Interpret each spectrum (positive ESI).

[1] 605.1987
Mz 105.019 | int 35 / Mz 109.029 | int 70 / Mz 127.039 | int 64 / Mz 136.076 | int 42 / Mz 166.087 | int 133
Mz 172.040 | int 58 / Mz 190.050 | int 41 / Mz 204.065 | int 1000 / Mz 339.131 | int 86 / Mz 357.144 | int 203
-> Tentative composition C28H38KO12+. This ion alone may not settle the call. Some main peaks are unassigned, so the spectrum may be mixed. Retention 4.5 min.

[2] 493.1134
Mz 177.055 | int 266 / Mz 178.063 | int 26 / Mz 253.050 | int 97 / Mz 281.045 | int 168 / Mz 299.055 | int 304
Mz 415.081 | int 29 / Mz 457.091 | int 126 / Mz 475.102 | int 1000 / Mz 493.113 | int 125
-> Likely formula C26H20O10 ([M+H]+, ion C26H21O10+). Estimated probability 0.89. Retention 4.6 min.
Assigned peaks: 177.055: C10H9O3+ | 253.050: C15H9O4+ | 281.045: C16H9O5+ | 299.055: C16H11O6+ | 457.091: C26H17O8+ | 475.102: C26H19O9+ | 493.113: C26H21O10+ (precursor)

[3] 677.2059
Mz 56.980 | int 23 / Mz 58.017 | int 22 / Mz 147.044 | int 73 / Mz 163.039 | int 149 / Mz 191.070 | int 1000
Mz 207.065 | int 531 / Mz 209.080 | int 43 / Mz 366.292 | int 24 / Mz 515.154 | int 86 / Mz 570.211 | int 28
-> Tentative composition C32H37O16+. Estimated probability 0.57. Retention 4.6 min.
Assigned peaks: 147.044: C9H7O2+ | 163.039: C9H7O3+ | 191.070: C11H11O3+ | 207.065: C11H11O4+ | 209.080: C11H13O4+ | 515.154: C26H27O11+

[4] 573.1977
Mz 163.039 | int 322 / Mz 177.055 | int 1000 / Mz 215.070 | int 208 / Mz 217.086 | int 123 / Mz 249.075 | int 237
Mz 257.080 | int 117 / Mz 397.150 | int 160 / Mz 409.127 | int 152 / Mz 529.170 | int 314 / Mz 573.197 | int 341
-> Tentative composition C29H33O12+. Estimated probability 0.61. Retention 4.7 min.
Assigned peaks: 163.039: C9H7O3+ | 177.055: C10H9O3+ | 215.070: C13H11O3+ | 217.086: C13H13O3+ | 249.075: C13H13O5+ | 397.150: C19H25O9+ | 409.127: C23H21O7+ | 529.170: C27H29O11+ | 573.197: C29H33O12+ (precursor)
Structure candidates for C29H32O12 [M+H]+, most likely first: COC(=O)C1(O)CC(O)C(OC(=O)C=Cc2ccc(OC)c(OC)c2)C(OC(=O)C=Cc2ccc(O)c(OC)c2)C1: 0.09 | COc1cc(C=CC(=O)OC2C(c3c(O)cc(C)c4c3OC(CC(C)=O)CC4=O)OC(CO)C(O)C2O)ccc1O: 0.07 | COC(=O)C1(O)CC(OC(=O)C=Cc2ccc(OC)c(O)c2)C(O)C(OC(=O)C=Cc2ccc(OC)c(OC)c2)C1: 0.05 | COC(=O)C1(O)CC(O)C(OC(=O)C=Cc2ccc(OC)c(O)c2)C(OC(=O)C=Cc2ccc(OC)c(OC)c2)C1: 0.04 | COC(=O)C1(O)CC(O)C(OC(=O)C=Cc2ccc(OC)c(OC)c2)C(OC(=O)C=Cc2ccc(OC)c(O)c2)C1: 0.03 | not listed: 0.72

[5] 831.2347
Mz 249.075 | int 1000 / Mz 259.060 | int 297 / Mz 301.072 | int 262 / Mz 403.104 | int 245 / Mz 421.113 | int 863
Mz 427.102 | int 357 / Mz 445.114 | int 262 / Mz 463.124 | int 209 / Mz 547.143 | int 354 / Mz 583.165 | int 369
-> Likely formula C39H42O20 ([M+H]+, ion C39H43O20+). This scan alone may not settle the call. Estimated probability 0.84. Retention 4.7 min.
Assigned peaks: 249.075: C13H13O5+ | 259.060: C14H11O5+ | 301.072: C16H13O6+ | 403.104: C20H19O9+ | 421.113: C20H21O10+ | 427.102: C22H19O9+ | 445.114: C22H21O10+ | 463.124: C22H23O11+ | 547.143: C26H27O13+ | 583.165: C26H31O15+
Structure candidates for C39H42O20 [M+H]+, most likely first: COc1cc(C=CC(=O)OCC2OC(Oc3cc4oc(-c5ccc(O)c(O)c5)cc(=O)c4c(O)c3C3OC(CO)C(O)C(O)C3O)C(O)C(O)C2O)cc(OC)c1OC (in silico): 0.10 | COc1cc(C=CC(=O)OCC2OC(OC3C(c4c(O)cc5oc(-c6ccc(O)c(O)c6)cc(=O)c5c4O)OC(CO)C(O)C3O)C(O)C(O)C2O)cc(OC)c1OC (in silico): 0.08 | not listed: 0.82

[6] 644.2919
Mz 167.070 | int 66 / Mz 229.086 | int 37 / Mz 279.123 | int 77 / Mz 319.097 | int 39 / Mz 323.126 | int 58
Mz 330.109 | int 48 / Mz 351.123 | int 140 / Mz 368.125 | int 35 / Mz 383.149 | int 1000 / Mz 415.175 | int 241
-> Composition C30H46NO14+; not identified further. This scan alone may not settle the call. Some main peaks are unassigned, so the spectrum may be mixed. Retention 4.7 min.

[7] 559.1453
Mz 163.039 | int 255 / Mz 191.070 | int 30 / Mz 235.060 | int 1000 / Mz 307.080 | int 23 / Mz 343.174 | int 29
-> Tentative composition C27H27O13+. Estimated probability 0.82. Retention 4.7 min.
Assigned peaks: 163.039: C9H7O3+ | 235.060: C12H11O5+

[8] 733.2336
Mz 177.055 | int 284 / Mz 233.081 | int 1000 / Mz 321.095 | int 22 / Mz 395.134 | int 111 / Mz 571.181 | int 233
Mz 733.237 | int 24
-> Likely formula C35H40O17 ([M+H]+, ion C35H41O17+). Estimated probability 0.88. Retention 4.8 min.
Assigned peaks: 177.055: C10H9O3+ | 233.081: C13H13O4+ | 395.134: C19H23O9+ | 571.181: C29H31O12+ | 733.237: C35H41O17+ (precursor)

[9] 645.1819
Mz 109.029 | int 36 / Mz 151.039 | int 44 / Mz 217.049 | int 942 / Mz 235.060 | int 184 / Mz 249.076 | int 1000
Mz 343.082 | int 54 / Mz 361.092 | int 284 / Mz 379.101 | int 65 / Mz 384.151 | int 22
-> Tentative composition C29H34NaO15+. This scan alone may not settle the call. Estimated probability 0.55. Retention 4.8 min.
Assigned peaks: 151.039: C8H7O3+ | 217.049: C12H9O4+ | 235.060: C12H11O5+ | 249.076: C13H13O5+ | 343.082: C18H15O7+

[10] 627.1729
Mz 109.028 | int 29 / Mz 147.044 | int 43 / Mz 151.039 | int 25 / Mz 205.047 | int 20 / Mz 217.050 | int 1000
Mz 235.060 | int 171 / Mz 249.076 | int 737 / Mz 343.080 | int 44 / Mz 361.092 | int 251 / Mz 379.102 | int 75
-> Tentative composition C31H31O14+. Estimated probability 0.65. Retention 4.8 min.
Assigned peaks: 147.044: C9H7O2+ | 217.050: C12H9O4+ | 235.060: C12H11O5+ | 249.076: C13H13O5+ | 343.080: C18H15O7+ | 361.092: C18H17O8+ | 379.102: C18H19O9+

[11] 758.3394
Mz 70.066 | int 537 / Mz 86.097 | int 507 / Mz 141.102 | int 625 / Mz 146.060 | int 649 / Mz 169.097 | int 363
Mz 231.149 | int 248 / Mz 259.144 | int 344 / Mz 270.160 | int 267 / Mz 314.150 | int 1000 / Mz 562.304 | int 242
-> By mass alone: 86.097 C5H12N+, 70.066 C4H8N+. Possible markers: 70.066 (proline immonium). Formula: undetermined. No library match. Retention 4.9 min.

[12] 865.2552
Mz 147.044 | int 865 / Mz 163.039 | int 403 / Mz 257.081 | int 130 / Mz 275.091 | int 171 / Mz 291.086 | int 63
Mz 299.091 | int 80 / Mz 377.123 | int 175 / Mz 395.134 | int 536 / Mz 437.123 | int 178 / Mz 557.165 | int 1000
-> Likely formula C43H44O19 ([M+H]+, ion C43H45O19+). Estimated probability 0.71. Retention 4.9 min.
Assigned peaks: 147.044: C9H7O2+ | 163.039: C9H7O3+ | 257.081: C15H13O4+ | 275.091: C15H15O5+ | 291.086: C15H15O6+ | 299.091: C17H15O5+ | 377.123: C19H21O8+ | 395.134: C19H23O9+ | 437.123: C24H21O8+ | 557.165: C28H29O12+

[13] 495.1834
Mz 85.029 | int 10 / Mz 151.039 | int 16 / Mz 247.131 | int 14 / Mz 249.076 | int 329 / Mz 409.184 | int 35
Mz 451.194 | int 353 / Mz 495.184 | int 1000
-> Tentative composition C22H32NaO11+. Estimated probability 0.74. Retention 5.0 min.
Assigned peaks: 151.039: C8H7O3+ | 249.076: C13H13O5+ | 409.184: C19H30NaO8+ | 451.194: C21H32NaO9+ | 495.184: C22H32NaO11+ (precursor)

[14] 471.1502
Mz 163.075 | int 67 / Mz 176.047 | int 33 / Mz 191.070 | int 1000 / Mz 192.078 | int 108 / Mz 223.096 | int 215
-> Tentative composition C21H27O12+. This scan alone may not settle the call. Estimated probability 0.86. Retention 5.0 min.
Assigned peaks: 163.075: C10H11O2+ | 191.070: C11H11O3+ | 192.078: C11H12O3+• | 223.096: C12H15O4+

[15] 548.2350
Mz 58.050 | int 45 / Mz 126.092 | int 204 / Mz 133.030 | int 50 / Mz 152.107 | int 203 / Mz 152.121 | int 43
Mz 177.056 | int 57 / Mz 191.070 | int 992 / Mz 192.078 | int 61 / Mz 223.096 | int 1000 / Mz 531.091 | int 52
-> Tentative composition C24H38NO13+. This scan alone may not settle the call. Estimated probability 0.77. Retention 5.0 min.
Assigned peaks: 152.107: C9H14NO+ | 191.070: C11H11O3+ | 223.096: C12H15O4+

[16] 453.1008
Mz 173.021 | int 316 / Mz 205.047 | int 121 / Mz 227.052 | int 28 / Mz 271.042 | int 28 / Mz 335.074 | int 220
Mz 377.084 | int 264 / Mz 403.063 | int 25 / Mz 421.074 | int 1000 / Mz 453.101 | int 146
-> Tentative composition C18H22NaO12+. This ion alone may not settle the call. Estimated probability 0.63. Retention 5.1 min.
Assigned peaks: 173.021: C8H6NaO3+ | 205.047: C9H10NaO4+ | 335.074: C14H16NaO8+ | 377.084: C16H18NaO9+ | 421.074: C17H18NaO11+ | 453.101: C18H22NaO12+ (precursor)

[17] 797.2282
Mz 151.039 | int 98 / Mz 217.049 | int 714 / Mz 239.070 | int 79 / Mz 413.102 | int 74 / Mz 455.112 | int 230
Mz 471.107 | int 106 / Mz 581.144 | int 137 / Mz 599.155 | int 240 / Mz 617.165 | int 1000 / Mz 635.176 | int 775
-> Mass differences fit C6H10O5 to 635.176, C6H12O6 to 617.165. Formula: undetermined. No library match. Retention 5.1 min.

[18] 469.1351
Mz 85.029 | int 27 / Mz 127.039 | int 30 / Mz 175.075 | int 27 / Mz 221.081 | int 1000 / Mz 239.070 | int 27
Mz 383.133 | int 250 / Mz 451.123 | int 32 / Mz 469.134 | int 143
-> Tentative composition C21H25O12+. Estimated probability 0.70. Retention 5.2 min.
Assigned peaks: 221.081: C12H13O4+ | 383.133: C18H23O9+ | 469.134: C21H25O12+ (precursor)

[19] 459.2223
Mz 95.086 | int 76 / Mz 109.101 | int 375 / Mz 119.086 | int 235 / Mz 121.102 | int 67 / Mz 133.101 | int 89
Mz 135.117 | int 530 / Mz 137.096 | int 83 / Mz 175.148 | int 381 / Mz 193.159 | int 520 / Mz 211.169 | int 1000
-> [M+H]+ of C22H34O10; a weak lead is CC1=CC(=O)CC(C)(C)C1CCC(C)OC1OC(COC(=O)CC(=O)O)C(O)C(O)C1O or something close to it. Estimated probability 0.70. Retention 5.2 min.
Assigned peaks: 95.086: C7H11+ | 109.101: C8H13+ | 119.086: C9H11+ | 121.102: C9H13+ | 133.101: C10H13+ | 135.117: C10H15+ | 137.096: C9H13O+ | 175.148: C13H19+ | 193.159: C13H21O+ | 211.169: C13H23O2+
Structure candidates for C22H34O10 [M+H]+, most likely first: CC1=CC(=O)CC(C)(C)C1CCC(C)OC1OC(COC(=O)CC(=O)O)C(O)C(O)C1O: 0.70 | not listed: 0.30

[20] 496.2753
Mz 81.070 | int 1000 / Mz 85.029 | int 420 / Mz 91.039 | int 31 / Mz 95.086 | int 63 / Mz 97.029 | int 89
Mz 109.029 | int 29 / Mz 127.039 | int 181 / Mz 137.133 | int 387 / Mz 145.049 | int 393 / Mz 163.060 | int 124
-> [M+NH4]+ of C22H38O11; a weak lead is Jasminoside N, CC(C)=CCCC(C)=CCOC1OC(COC2OC(CO)C(O)C(O)C2O)C(O)C(O)C1O or something close to it. Estimated probability 0.51. Retention 5.2 min.
Assigned peaks: 81.070: C6H9+ | 85.029: C4H5O2+ | 95.086: C7H11+ | 97.029: C5H5O2+ | 127.039: C6H7O3+ | 137.133: C10H17+ | 145.049: C6H9O4+ | 163.060: C6H11O5+
Structure candidates for C22H38O11 [M+NH4]+, most likely first: Jasminoside N, CC(C)=CCCC(C)=CCOC1OC(COC2OC(CO)C(O)C(O)C2O)C(O)C(O)C1O: 0.12 | C=CC(C)(CCC=C(C)C)OC1OC(CO)C(OC2OC(CO)C(O)C(O)C2O)C(O)C1O: 0.09 | CC(C)=CCCC(C)=CCOC1OC(CO)C(OC2OC(CO)C(O)C(O)C2O)C(O)C1O: 0.06 | C=CC(C)(CCC=C(C)C)OC1OC(COC2OC(CO)C(O)C(O)C2O)C(O)C(O)C1O (in silico): 0.03 | not listed: 0.70

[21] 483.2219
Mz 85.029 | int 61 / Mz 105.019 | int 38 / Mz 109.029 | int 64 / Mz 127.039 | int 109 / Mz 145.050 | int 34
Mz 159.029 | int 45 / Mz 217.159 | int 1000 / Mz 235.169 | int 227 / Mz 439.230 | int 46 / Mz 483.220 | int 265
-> Likely formula C24H34O10 ([M+H]+, ion C24H35O10+). Estimated probability 0.75. Retention 5.3 min.
Assigned peaks: 85.029: C4H5O2+ | 109.029: C6H5O2+ | 127.039: C6H7O3+ | 159.029: C6H7O5+ | 217.159: C15H21O+ | 235.169: C15H23O2+ | 483.220: C24H35O10+ (precursor)

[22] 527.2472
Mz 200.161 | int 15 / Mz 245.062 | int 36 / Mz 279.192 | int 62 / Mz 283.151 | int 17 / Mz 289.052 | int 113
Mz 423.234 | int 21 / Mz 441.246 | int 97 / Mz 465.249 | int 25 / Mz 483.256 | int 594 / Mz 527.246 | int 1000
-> Likely formula C24H40O11 ([M+Na]+, ion C24H40NaO11+). Estimated probability 0.76. Retention 5.4 min.
Assigned peaks: 279.192: C15H28NaO3+ | 289.052: C9H14NaO9+ | 441.246: C21H38NaO8+ | 465.249: C23H38NaO8+ | 483.256: C23H40NaO9+ | 527.246: C24H40NaO11+ (precursor)

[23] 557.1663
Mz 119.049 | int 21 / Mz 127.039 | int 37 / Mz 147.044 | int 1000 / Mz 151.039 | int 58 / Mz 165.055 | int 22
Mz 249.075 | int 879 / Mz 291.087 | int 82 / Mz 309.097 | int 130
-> [M+H]+ of C28H28O12; a weak lead is Aloenin-2'-p-coumaroyl ester, COc1cc(-c2c(C)cc(O)cc2OC2OC(CO)C(O)C(O)C2OC(=O)C=Cc2ccc(O)cc2)oc(=O)c1 or something close to it. Estimated probability 0.52. Retention 5.4 min.
Assigned peaks: 147.044: C9H7O2+ | 151.039: C8H7O3+ | 249.075: C13H13O5+ | 291.087: C15H15O6+ | 309.097: C15H17O7+
Structure candidates for C28H28O12 [M+H]+, most likely first: Aloenin-2'-p-coumaroyl ester, COc1cc(-c2c(C)cc(O)cc2OC2OC(CO)C(O)C(O)C2OC(=O)C=Cc2ccc(O)cc2)oc(=O)c1: 0.36 | COc1cc(-c2c(C)cc(O)cc2OC2OC(COC(=O)C=Cc3ccc(O)cc3)C(O)C(O)C2O)oc(=O)c1: 0.18 | not listed: 0.46

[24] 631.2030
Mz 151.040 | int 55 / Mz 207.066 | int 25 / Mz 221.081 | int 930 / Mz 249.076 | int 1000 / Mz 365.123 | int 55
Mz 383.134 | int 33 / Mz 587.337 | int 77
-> Likely formula C31H34O14 ([M+H]+, ion C31H35O14+). Estimated probability 0.82. Retention 5.4 min.
Assigned peaks: 151.040: C8H7O3+ | 221.081: C12H13O4+ | 249.076: C13H13O5+ | 365.123: C18H21O8+
Structure candidates for C31H34O14 [M+H]+, most likely first: COc1cc(-c2c(C)cc(O)cc2OC2OC(COC(=O)C=Cc3cc(OC)c(OC)c(OC)c3)C(O)C(O)C2O)oc(=O)c1 (in silico): 0.13 | not listed: 0.87

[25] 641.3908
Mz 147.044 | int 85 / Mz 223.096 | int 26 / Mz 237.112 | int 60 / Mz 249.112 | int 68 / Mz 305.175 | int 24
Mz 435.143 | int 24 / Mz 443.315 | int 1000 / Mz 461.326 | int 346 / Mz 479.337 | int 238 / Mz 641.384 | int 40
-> Mass differences fit C6H10O5 to 479.337, C6H12O6 to 461.326. Ranked ion formulas (unconfirmed): C34H57O11+ (score 0.56, explains 91%). Top candidate: [M+H]+ of C34H56O11. Assuming C34H57O11+: assigned ions: 479.337 C28H47O6+, 461.326 C28H45O5+, 443.315 C28H43O4+, 249.112 C14H17O4+, 237.112 C13H17O4+, 147.044 C9H7O2+. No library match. Retention 5.5 min.

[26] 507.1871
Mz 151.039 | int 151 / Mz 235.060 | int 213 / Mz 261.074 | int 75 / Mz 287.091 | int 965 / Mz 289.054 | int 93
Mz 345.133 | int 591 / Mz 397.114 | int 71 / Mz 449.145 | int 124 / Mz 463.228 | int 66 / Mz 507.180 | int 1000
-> Mass differences fit C6H10O5 to 345.133. Ranked ion formulas (unconfirmed): C26H35O6S2+ (score 0.53, explains 94%). Top candidate: [M+H]+ of C26H34O6S2. Assuming C26H35O6S2+: assigned ions: 449.145 C23H29O5S2+, 397.114 C19H25O5S2+, 289.054 C15H13O4S+, 261.074 C18H13S+, 151.039 C8H7O3+. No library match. Retention 5.5 min.

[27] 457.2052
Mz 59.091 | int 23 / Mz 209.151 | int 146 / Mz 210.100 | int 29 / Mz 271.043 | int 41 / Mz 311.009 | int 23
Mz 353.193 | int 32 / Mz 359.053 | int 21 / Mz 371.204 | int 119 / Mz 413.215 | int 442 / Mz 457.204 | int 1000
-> Mass differences fit CO2 to 413.215, C3H2O3 to 371.204. Ranked ion formulas (unconfirmed): C20H34NaO10+ (score 0.13, explains 70%). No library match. Retention 5.6 min.

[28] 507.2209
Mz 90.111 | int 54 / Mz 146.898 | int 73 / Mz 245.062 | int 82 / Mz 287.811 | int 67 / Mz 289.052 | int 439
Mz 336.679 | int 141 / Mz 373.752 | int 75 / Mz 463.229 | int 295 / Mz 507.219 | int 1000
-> Likely formula C24H36O10 ([M+Na]+, ion C24H36NaO10+). Class: Prenol lipids. This scan alone may not settle the call. Estimated probability 0.91. Retention 5.6 min.
Assigned peaks: 289.052: C9H14NaO9+ | 463.229: C23H36NaO8+ | 507.219: C24H36NaO10+ (precursor)

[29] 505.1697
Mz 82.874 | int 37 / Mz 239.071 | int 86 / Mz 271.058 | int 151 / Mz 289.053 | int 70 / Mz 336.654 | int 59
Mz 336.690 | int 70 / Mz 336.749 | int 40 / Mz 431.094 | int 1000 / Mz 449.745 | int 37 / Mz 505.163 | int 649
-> Ranked ion formulas (unconfirmed): C23H30NaO11+ (score 0.16, explains 60%). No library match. Retention 5.7 min.

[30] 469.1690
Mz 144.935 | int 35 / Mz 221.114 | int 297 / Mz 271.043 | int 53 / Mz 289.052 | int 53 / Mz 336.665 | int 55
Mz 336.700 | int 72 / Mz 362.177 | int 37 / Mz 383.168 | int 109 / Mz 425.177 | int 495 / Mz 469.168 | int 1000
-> Likely formula C20H30O11 ([M+Na]+, ion C20H30NaO11+). Estimated probability 0.88. Retention 5.7 min.
Assigned peaks: 221.114: C11H18NaO3+ | 271.043: C9H12NaO8+ | 289.052: C9H14NaO9+ | 383.168: C17H28NaO8+ | 425.177: C19H30NaO9+ | 469.168: C20H30NaO11+ (precursor)

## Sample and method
Sample origin: Aloe camperi
Instrument: Orbitrap Fusion
Material: leaf
Setting: botanical garden, adult live plants
Title: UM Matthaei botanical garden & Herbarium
